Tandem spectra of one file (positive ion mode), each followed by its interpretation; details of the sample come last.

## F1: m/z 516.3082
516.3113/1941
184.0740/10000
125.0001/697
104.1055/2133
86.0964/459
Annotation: C26H47NO7P+; most likely C26H46NO7P as [M+H]+. No structure assigned. Likely class: Glycerophospholipids. A better scan would help confirm this. RT = 6.3 min.
Assigned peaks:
  516.3113: C26H47NO7P+ precursor
  125.0001: C2H6O4P+
  86.0964: C5H12N+

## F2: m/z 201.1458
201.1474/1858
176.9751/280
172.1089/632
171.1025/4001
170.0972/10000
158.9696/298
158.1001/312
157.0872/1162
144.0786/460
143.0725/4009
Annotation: Ion formula C14H18N+; adduct and structure open. The selected precursor is its M+1 isotope peak. RT = 4.1 min

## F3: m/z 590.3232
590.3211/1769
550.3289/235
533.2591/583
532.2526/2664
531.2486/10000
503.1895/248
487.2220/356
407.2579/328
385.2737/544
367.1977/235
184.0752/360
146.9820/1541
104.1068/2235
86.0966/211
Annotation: Tentatively the lipid LPC 22:6 (C30H50NO7P, [M+Na]+). RT = 6.8 min.
Assigned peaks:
  590.3211: C30H50NNaO7P+ precursor
  531.2486: C27H41NaO7P+ (loss of C3H9N)
  385.2737: C25H37O3+
  146.9820: C2H5NaO4P+
  104.1068: C5H14NO+

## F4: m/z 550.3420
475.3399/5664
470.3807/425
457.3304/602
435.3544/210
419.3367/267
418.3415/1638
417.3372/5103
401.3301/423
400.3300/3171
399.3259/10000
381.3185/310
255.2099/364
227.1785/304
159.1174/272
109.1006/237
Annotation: Ion formula C27H52NO8S+; adduct and structure open. This ion alone may not settle the call. RT = 5.4 min

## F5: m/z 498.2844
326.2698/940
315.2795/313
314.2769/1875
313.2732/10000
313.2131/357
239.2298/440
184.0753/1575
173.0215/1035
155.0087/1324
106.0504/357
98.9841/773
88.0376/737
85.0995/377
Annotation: Likely the lipid LPS 16:0 (C22H44NO9P, [M+H]+). RT = 6.9 min.
Assigned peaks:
  326.2698: C19H36NO3+
  313.2732: C19H37O3+
  173.0215: C3H10O6P+
  98.9841: H4O4P+

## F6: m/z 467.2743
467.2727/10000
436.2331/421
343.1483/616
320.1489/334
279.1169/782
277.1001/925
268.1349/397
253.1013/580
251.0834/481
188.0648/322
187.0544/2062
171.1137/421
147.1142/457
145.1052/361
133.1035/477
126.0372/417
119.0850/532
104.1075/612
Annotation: Small ions: 119.0850 C9H11+, 104.1075 C5H14NO+. Possible markers: 104.1075 (choline). RT = 6.8 min

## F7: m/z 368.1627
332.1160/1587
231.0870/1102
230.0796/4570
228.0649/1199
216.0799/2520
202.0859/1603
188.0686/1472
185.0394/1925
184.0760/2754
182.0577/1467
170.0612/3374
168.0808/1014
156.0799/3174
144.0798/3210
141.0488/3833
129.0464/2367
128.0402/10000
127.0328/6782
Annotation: Small ions: 156.0799 C11H10N+. RT = 0.5 min

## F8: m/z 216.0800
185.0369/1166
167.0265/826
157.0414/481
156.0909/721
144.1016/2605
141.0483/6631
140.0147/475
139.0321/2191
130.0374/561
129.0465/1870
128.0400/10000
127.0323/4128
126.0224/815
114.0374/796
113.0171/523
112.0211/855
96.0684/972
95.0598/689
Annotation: C8H14N3O2S+; most likely C8H13N3O2S as [M+H]+. No structure assigned. Likely class: Carboxylic acids and derivatives. RT = 0.3 min.
Chance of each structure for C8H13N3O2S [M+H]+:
  Ovothiol B, CNC(Cc1c(S)ncn1C)C(=O)O (56%)
  none of these (44%)
Assigned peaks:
  185.0369: C7H9N2O2S+ (loss of CH5N)
  167.0265: C7H7N2OS+ (loss of CH7NO)
  144.1016: C7H14NO2+ (loss of CN2S)
  141.0483: C6H9N2S+ (loss of C2H5NO2)
  139.0321: C6H7N2S+ (loss of C2H7NO2)
  127.0323: C5H7N2S+ (loss of C3H7NO2)
  114.0374: C5H8NS+
  113.0171: C4H5N2S+
  112.0211: C5H6NS+
  95.0598: C5H7N2+

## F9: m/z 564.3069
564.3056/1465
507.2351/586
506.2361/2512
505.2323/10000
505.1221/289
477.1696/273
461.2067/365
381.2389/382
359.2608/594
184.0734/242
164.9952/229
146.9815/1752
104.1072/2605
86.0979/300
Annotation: Likely the lipid LPC 20:5 (C28H48NO7P, [M+Na]+). RT = 6.5 min.
Assigned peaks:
  564.3056: C28H48NNaO7P+ precursor
  505.2323: C25H39NaO7P+ (loss of C3H9N)
  146.9815: C2H5NaO4P+
  104.1072: C5H14NO+

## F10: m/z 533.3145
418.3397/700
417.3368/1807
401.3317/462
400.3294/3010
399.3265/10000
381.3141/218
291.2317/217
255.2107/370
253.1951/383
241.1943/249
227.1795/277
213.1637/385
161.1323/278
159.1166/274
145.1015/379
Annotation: Ion formula C27H49O8S+; adduct and structure open. RT = 5.4 min

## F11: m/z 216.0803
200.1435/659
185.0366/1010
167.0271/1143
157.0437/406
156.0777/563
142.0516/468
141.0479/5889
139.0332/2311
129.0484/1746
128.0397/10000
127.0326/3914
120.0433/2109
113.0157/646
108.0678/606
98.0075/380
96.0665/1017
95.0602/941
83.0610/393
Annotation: Tentatively Ovothiol B, CNC(Cc1c(S)ncn1C)C(=O)O or a related isomer (C8H13N3O2S, [M+H]+). Likely class: Carboxylic acids and derivatives. RT = 6.2 min.
Chance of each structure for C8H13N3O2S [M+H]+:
  Ovothiol B, CNC(Cc1c(S)ncn1C)C(=O)O (41%)
  none of these (59%)
Assigned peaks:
  167.0271: C7H7N2OS+ (loss of CH7NO)
  157.0437: C6H9N2OS+ (loss of C2H5NO)
  141.0479: C6H9N2S+ (loss of C2H5NO2)
  139.0332: C6H7N2S+ (loss of C2H7NO2)
  129.0484: C5H9N2S+ (loss of C3H5NO2)
  127.0326: C5H7N2S+ (loss of C3H7NO2)
  120.0433: C7H6NO+ (loss of CH8N2OS)
  113.0157: C4H5N2S+
  95.0602: C5H7N2+

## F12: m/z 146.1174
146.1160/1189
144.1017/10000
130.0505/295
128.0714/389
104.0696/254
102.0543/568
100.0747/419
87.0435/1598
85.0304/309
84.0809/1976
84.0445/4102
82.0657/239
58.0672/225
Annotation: Ion formula C7H16NO2+; adduct and structure open. A better scan would help confirm this. RT = 0.3 min

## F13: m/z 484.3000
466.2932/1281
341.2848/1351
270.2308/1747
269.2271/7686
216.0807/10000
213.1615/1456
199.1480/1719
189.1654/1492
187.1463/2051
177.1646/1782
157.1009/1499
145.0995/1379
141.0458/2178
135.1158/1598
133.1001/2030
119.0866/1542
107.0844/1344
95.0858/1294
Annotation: Small ions: 157.1009 C12H13+, 95.0858 C7H11+. RT = 5.9 min

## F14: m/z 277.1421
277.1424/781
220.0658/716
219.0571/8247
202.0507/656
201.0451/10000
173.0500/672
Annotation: Best ion formula, uncertain: C14H22NaO4+. This ion alone may not settle the call. Some main peaks are unassigned, so the spectrum may be mixed. RT = 5.5 min

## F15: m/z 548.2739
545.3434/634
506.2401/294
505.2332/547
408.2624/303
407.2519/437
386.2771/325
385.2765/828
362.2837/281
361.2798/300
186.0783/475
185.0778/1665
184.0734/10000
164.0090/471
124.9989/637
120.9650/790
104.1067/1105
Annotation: Ion formula C27H44NNaO7P+; adduct and structure open. Likely class: Glycerophospholipids. A better scan would help confirm this. RT = 6.7 min.
Assigned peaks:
  505.2332: C25H39NaO7P+ (loss of C2H5N)
  164.0090: C2H8NNaO4P+
  104.1067: C5H14NO+

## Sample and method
Source given for the study: food metagenome
Instrument: maXis
Study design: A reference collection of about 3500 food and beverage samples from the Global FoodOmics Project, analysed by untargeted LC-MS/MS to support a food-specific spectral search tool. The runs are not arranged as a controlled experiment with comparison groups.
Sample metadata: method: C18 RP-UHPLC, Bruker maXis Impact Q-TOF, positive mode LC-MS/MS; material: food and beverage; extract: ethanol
Data set: Global Foodomics dataset 3500
MassIVE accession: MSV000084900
